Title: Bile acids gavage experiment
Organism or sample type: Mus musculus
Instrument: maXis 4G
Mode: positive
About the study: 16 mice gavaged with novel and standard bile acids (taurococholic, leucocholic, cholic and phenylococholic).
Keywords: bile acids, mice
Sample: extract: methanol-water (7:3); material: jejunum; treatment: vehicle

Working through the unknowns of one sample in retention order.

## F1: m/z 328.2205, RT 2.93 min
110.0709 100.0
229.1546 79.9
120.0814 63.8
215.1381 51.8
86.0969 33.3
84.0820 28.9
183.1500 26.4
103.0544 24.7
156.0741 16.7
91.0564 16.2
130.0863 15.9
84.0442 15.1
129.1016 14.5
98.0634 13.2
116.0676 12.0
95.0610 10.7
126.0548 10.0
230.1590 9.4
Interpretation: Main product ions: 229.1546 C11H21N2O3+, 120.0814 C8H10N+, 110.0709 C5H8N3+. Ion formula probably C16H30N3O4+. (p = 0.54)

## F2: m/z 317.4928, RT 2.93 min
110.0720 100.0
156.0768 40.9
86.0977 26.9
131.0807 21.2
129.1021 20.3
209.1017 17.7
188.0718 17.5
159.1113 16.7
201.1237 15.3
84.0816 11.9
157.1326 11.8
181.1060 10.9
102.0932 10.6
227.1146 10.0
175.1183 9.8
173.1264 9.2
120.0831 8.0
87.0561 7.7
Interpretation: Low-mass fragments fit 87.0561 C3H7N2O+, 84.0816 C5H10N+.

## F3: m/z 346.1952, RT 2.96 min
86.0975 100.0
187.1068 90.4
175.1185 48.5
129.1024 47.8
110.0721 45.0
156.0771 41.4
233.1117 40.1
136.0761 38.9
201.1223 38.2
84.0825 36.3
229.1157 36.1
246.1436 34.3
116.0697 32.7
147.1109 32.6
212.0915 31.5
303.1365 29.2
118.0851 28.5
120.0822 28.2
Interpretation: Peaks explained: 233.1117 C9H17N2O5+, 187.1068 C8H15N2O3+, 156.0771 C6H10N3O2+, 136.0761 C8H10NO+, 129.1024 C6H13N2O+, 110.0721 C5H8N3+. Ion formula probably C15H28N3O6+.

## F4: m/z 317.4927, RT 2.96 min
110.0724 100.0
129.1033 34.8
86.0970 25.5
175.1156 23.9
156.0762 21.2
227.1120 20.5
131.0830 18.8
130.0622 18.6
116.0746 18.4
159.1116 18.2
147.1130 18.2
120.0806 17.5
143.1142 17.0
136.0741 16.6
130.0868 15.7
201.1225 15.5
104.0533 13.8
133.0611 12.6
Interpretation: Low-mass fragments fit 86.0970 C5H12N+. Often a marker: 86.0970 (leucine or isoleucine immonium); isomers are possible.

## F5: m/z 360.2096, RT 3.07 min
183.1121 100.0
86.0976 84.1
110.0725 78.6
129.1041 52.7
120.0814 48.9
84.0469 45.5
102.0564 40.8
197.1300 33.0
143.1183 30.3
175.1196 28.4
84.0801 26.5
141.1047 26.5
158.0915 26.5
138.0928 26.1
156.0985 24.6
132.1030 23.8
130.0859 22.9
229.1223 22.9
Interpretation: C16H30N3O6+; most likely C16H29N3O6 as [M+H]+. No structure assigned. A better scan would help confirm this. (p = 0.81)

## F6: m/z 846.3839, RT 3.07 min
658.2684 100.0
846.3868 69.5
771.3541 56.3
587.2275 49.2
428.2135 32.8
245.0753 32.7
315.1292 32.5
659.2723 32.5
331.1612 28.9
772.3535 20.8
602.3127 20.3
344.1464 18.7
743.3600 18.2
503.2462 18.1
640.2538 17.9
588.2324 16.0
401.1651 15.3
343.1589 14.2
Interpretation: Fragment formulas: 771.3541 C32H51N8O14+, 743.3600 C31H51N8O13+, 343.1589 C13H27O10+. Ion formula probably C34H56N9O16+. (p = 0.65)

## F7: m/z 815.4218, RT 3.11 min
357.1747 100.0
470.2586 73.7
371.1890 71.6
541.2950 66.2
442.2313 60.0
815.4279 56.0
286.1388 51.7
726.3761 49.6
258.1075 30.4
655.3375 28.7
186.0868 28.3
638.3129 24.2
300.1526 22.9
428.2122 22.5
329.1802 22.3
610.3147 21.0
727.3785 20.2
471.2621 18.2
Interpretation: Fragments: 726.3761 C31H52N9O11+, 286.1388 C12H20N3O5+, 258.1075 C10H16N3O5+, 186.0868 C7H12N3O3+. Ion formula probably C34H59N10O13+. (p = 0.69)

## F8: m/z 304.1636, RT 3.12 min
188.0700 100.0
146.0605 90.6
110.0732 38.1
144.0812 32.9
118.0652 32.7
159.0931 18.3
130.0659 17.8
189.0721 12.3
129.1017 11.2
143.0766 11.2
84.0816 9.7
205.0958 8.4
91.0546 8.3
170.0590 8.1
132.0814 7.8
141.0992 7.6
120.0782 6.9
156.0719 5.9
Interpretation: Assigned ions: 188.0700 C11H10NO2+, 146.0605 C9H8NO+, 144.0812 C10H10N+, 118.0652 C8H8N+. [M+H]+ of C16H21N3O3; a weak lead is Val-trp, CC(C)C(N)C(=O)NC(Cc1c[nH]c2ccccc12)C(=O)O or something close to it. (p = 0.59).
Possible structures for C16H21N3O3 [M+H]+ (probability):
0.59 Val-trp, CC(C)C(N)C(=O)NC(Cc1c[nH]c2ccccc12)C(=O)O
0.07 2-(2-aminopentanoylamino)-3-(1H-indol-3-yl)propanoic acid, CCCC(N)C(=O)NC(Cc1c[nH]c2ccccc12)C(=O)O
0.04 tryptophylvaline, CC(C)C(NC(=O)C(N)Cc1c[nH]c2ccccc12)C(=O)O
0.30 not listed

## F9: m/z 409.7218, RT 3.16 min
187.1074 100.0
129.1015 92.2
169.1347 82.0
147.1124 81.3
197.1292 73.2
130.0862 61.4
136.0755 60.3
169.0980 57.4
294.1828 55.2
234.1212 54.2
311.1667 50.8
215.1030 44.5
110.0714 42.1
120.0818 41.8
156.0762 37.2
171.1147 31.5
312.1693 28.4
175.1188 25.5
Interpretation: Low-mass fragments fit 156.0762 C6H10N3O2+, 147.1124 C6H15N2O2+.

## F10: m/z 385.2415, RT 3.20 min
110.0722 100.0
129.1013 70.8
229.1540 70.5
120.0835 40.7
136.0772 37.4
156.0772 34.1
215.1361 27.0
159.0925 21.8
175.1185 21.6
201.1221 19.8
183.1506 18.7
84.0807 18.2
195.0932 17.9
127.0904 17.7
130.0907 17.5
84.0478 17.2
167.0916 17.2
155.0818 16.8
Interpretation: Ion formula probably C18H33N4O5+. (p = 0.52)

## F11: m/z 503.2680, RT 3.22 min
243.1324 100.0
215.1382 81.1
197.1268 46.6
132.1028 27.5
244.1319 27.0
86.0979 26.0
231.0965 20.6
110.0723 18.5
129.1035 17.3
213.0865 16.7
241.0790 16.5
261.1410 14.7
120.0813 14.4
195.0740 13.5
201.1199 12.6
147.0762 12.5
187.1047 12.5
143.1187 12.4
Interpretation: Peaks explained: 243.1324 C11H19N2O4+, 231.0965 C9H15N2O5+, 215.1382 C10H19N2O3+, 213.0865 C9H13N2O4+. Ion formula probably C22H39N4O9+. (p = 0.69).
Possible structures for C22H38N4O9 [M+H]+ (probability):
0.15 CC(C)CC(N)C(=O)NC(CCC(=O)O)C(=O)NC(CCC(=O)O)C(=O)NC(CC(C)C)C(=O)O
0.85 not listed

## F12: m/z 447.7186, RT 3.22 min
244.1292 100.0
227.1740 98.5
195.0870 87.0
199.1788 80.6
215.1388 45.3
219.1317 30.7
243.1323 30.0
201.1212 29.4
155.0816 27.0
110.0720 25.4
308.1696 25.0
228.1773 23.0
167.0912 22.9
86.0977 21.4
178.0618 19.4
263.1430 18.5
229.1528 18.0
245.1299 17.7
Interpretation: No confident match or formula.

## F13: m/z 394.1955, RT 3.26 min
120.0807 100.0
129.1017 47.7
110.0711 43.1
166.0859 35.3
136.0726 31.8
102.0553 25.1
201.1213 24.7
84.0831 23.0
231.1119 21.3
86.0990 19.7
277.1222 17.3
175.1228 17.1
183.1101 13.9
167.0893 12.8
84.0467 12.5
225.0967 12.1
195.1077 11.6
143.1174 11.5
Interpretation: Peaks explained: 129.1017 C6H13N2O+, 120.0807 C8H10N+, 110.0711 C5H8N3+. Likely Glu-Val-Phe, CC(C)C(NC(=O)C(N)CCC(=O)O)C(=O)NC(Cc1ccccc1)C(=O)O or a close isomer (C19H27N3O6, [M+H]+). (p = 0.88).
Possible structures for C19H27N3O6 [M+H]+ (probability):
0.08 Glu-Val-Phe, CC(C)C(NC(=O)C(N)CCC(=O)O)C(=O)NC(Cc1ccccc1)C(=O)O
0.08 Glu-Phe-Val, CC(C)C(NC(=O)C(Cc1ccccc1)NC(=O)C(N)CCC(=O)O)C(=O)O
0.84 not listed

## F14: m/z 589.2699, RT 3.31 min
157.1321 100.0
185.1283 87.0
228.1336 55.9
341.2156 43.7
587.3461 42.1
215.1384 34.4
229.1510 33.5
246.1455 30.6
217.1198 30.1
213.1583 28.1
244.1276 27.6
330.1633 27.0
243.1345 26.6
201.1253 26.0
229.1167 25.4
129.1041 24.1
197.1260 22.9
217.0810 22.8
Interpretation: Not annotated.

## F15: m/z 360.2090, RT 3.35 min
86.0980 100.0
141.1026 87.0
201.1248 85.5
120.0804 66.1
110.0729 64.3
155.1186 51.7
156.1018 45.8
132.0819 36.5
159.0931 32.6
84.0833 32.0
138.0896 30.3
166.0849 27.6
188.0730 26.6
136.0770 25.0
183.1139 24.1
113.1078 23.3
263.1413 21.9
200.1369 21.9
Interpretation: Ion formula probably C16H30N3O6+. A better scan would help confirm this.

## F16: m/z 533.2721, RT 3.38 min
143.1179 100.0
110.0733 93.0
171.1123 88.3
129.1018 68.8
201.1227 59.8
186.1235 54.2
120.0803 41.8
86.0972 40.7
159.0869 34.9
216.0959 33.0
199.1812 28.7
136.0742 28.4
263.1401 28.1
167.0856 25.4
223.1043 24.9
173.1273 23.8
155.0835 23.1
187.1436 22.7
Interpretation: Low-mass fragments fit 143.1179 C7H15N2O+, 120.0803 C8H10N+, 86.0972 C5H12N+. Often a marker: 120.0803 (phenylalanine immonium), 86.0972 (leucine or isoleucine immonium); isomers are possible.

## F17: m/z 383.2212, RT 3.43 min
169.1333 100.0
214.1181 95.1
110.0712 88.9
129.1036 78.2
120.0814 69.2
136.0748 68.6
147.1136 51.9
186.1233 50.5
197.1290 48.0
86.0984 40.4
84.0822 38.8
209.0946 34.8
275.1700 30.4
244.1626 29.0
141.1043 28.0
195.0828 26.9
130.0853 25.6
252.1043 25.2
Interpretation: Low-mass fragments fit 120.0814 C8H10N+. Often a marker: 120.0814 (phenylalanine immonium); isomers are possible.

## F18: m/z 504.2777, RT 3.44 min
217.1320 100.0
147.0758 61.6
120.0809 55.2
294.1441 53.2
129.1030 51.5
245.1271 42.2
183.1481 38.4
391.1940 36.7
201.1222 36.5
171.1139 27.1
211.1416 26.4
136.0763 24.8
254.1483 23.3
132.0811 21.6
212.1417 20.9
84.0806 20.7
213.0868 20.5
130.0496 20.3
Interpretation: Ion formula probably C25H38N5O6+. A better scan would help confirm this. (p = 0.71)

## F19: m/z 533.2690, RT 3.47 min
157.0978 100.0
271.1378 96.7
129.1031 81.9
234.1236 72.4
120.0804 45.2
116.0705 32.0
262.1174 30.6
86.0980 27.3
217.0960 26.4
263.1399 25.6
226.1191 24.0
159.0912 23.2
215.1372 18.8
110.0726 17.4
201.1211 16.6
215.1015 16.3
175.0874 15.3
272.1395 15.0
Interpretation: Fragments: 262.1174 C13H16N3O3+, 234.1236 C12H16N3O2+, 217.0960 C12H13N2O2+, 157.0978 C7H13N2O2+, 120.0804 C8H10N+, 116.0705 C5H10NO2+. [M+H]+ of C25H36N6O7; a weak lead is CC(C)C(NC(=O)CN)C(=O)NC(CC(N)=O)C(=O)NC(Cc1ccccc1)C(=O)N1CCCC1C(=O)O or something close to it. (p = 0.61).
Possible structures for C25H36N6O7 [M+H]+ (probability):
0.61 CC(C)C(NC(=O)CN)C(=O)NC(CC(N)=O)C(=O)NC(Cc1ccccc1)C(=O)N1CCCC1C(=O)O
0.39 not listed

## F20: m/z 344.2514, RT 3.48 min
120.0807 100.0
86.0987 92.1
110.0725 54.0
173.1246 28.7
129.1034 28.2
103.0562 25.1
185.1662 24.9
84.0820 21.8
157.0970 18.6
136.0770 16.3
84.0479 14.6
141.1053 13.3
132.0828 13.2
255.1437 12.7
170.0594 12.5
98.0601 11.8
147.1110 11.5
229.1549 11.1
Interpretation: Ion formula probably C17H34N3O4+. A better scan would help confirm this.

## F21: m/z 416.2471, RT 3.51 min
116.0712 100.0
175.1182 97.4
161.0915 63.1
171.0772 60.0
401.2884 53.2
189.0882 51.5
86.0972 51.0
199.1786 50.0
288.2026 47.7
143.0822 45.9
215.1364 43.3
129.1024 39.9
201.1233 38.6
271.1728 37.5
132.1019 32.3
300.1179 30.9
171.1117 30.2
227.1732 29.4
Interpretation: Low-mass fragments fit 161.0915 C6H13N2O3+, 132.1019 C6H14NO2+, 129.1024 C6H13N2O+, 116.0712 C5H10NO2+, 86.0972 C5H12N+. Often a marker: 86.0972 (leucine or isoleucine immonium); isomers are possible.

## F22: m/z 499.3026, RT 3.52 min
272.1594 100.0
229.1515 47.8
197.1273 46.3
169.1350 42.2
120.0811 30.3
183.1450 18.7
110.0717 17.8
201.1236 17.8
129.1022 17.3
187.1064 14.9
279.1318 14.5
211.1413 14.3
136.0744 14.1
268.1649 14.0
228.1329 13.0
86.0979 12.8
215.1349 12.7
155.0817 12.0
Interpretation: Low-mass fragments fit 120.0811 C8H10N+. Often a marker: 120.0811 (phenylalanine immonium); isomers are possible.

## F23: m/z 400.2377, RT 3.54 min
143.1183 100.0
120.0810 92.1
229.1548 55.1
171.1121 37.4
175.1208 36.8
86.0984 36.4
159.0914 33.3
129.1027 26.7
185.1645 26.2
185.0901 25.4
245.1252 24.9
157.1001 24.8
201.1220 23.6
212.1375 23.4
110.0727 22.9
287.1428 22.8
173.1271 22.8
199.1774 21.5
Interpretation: Low-mass fragments fit 159.0914 C10H11N2+, 143.1183 C7H15N2O+, 129.1027 C6H13N2O+, 120.0810 C8H10N+. Often a marker: 159.0914 (tryptophan immonium), 120.0810 (phenylalanine immonium); isomers are possible.

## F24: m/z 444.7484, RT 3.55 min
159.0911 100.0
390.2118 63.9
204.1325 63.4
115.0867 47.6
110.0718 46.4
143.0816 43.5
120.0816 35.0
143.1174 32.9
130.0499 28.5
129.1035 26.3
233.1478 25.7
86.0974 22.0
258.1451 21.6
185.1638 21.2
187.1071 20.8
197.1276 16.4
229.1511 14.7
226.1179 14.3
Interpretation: Low-mass fragments fit 159.0911 C10H11N2+, 143.0816 C6H11N2O2+, 130.0499 C5H8NO3+, 120.0816 C8H10N+, 115.0867 C5H11N2O+. Often a marker: 159.0911 (tryptophan immonium), 120.0816 (phenylalanine immonium); isomers are possible.

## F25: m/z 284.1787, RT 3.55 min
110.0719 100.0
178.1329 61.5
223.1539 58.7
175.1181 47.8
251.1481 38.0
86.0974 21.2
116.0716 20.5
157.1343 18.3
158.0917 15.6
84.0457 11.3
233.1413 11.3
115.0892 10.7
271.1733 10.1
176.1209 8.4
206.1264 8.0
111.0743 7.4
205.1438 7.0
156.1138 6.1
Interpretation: Low-mass fragments fit 157.1343 C8H17N2O+.
